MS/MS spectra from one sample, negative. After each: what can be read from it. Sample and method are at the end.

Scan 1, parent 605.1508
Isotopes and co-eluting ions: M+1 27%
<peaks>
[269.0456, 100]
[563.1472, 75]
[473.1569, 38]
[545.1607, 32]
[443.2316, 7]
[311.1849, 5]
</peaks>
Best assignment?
Tentative composition C28H29O15-. Some main peaks are unassigned, so the spectrum may be mixed. RT 4224 s. CE 35.

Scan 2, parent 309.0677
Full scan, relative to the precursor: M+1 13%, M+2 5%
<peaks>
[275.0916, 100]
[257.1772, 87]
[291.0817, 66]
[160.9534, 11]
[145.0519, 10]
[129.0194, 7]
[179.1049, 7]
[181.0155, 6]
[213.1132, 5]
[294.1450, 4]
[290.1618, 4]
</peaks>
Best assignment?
Unassigned. RT 4225 s. CE 35.

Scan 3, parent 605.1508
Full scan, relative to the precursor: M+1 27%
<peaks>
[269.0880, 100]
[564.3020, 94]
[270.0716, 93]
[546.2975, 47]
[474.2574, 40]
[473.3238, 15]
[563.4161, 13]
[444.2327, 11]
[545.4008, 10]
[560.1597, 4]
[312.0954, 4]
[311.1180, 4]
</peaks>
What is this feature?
Tentative composition C28H29O15-. Some main peaks are unassigned, so the spectrum may be mixed. RT 4225 s. CE 35.

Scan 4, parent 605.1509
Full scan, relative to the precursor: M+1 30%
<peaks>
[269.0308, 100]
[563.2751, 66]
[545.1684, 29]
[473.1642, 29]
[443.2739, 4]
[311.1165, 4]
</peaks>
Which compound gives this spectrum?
Tentative composition C28H29O15-. This scan alone may not settle the call. (p = 0.83). RT 4227 s. CE 35.
Peak assignments: 269.0308 C11H9O8-

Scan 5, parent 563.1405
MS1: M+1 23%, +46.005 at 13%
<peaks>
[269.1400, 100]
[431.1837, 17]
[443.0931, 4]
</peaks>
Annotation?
Tentatively Apiin, O=c1cc(-c2ccc(O)cc2)oc2cc(OC3OC(CO)C(O)C(O)C3OC3OCC(O)(CO)C3O)cc(O)c12 or a related isomer (C26H28O14, [M-H]-). Class: Flavonoids. This scan alone may not settle the call. (p = 0.61). RT 4228 s. CE 35.
Peak assignments: 269.1400 C14H21O5-
Chance of each structure for C26H28O14 [M-H]-: 0.41 Apiin, O=c1cc(-c2ccc(O)cc2)oc2cc(OC3OC(CO)C(O)C(O)C3OC3OCC(O)(CO)C3O)cc(O)c12 | 0.05 Ambocin, O=c1c(-c2ccc(O)cc2)coc2cc(OC3OC(COC4OCC(O)(CO)C4O)C(O)C(O)C3O)cc(O)c12 | 0.54 other

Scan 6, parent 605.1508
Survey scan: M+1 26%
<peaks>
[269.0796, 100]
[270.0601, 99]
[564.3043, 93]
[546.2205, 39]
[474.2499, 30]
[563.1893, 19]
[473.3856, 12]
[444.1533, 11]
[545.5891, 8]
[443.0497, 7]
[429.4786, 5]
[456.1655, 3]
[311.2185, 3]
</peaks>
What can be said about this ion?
Tentative composition C28H29O15-. This scan alone may not settle the call. Some main peaks are unassigned, so the spectrum may be mixed. RT 4231 s. CE 35.

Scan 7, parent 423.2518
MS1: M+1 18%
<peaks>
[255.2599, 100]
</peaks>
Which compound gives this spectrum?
Tentative composition C20H40O7P-. This scan alone may not settle the call. Some main peaks are unassigned, so the spectrum may be mixed. RT 4234 s. CE 35.

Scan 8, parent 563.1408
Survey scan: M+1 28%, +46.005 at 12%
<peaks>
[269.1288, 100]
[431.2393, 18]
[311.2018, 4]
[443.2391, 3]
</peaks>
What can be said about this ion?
Tentative composition C26H27O14-. This scan alone may not settle the call. Some main peaks are unassigned, so the spectrum may be mixed. RT 4234 s. CE 35.

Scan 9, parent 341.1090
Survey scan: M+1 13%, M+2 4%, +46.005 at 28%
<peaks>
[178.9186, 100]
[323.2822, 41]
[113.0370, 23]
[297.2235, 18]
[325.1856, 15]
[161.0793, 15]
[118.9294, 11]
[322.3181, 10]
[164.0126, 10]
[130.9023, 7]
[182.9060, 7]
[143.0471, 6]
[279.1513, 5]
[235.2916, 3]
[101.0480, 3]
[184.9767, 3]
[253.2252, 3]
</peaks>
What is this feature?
Tentative composition C12H21O11-. This scan alone may not settle the call. Some main peaks are unassigned, so the spectrum may be mixed. RT 4235 s. CE 35.

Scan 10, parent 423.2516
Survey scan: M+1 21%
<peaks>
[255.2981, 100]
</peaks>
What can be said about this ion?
Tentative composition C20H40O7P-. This scan alone may not settle the call. Some main peaks are unassigned, so the spectrum may be mixed. RT 4237 s. CE 35.

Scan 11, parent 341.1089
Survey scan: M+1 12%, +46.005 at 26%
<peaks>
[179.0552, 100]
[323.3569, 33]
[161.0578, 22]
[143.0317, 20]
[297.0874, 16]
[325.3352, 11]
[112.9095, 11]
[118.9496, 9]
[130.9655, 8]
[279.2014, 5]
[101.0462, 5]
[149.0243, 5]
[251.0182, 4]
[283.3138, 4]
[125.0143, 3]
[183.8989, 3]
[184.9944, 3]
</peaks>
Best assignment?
Tentative composition C12H21O11-. Some main peaks are unassigned, so the spectrum may be mixed. RT 4244 s. CE 35.

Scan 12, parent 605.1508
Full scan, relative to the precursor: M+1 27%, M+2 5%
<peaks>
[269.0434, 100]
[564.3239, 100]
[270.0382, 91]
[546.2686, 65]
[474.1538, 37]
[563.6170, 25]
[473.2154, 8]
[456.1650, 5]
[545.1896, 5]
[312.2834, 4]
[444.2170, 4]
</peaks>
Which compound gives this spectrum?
Tentative composition C28H29O15-. RT 4252 s. CE 35.

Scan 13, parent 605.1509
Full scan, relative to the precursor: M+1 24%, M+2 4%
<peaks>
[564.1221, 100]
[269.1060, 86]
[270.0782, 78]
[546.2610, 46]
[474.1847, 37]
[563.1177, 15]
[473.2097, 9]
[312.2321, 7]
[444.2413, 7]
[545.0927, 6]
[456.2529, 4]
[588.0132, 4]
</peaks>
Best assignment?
Tentative composition C28H29O15-. This scan alone may not settle the call. Some main peaks are unassigned, so the spectrum may be mixed. RT 4255 s. CE 35.

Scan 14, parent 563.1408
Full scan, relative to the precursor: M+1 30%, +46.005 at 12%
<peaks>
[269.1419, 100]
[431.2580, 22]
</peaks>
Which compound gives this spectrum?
Composition C26H27O14-; not identified further. This scan alone may not settle the call. RT 4256 s. CE 35.

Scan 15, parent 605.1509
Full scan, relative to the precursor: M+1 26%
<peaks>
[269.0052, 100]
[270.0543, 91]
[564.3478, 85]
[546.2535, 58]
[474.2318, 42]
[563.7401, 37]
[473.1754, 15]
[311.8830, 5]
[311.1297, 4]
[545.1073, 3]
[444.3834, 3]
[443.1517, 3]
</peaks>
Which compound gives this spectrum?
Tentative composition C28H29O15-. This scan alone may not settle the call. Some main peaks are unassigned, so the spectrum may be mixed. RT 4258 s. CE 35.

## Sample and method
Listed for the study as a whole: Petroselinum crispum, blank sample
MS platform: LTQ-FT (Thermo Fisher Scientific)
Sample: treatment: greenhouse grown, 15N labeled; organism: Petroselinum crispum; tissue: shoot; cultivar: Paramount
Title: LC-MS analysis of parsley
Repository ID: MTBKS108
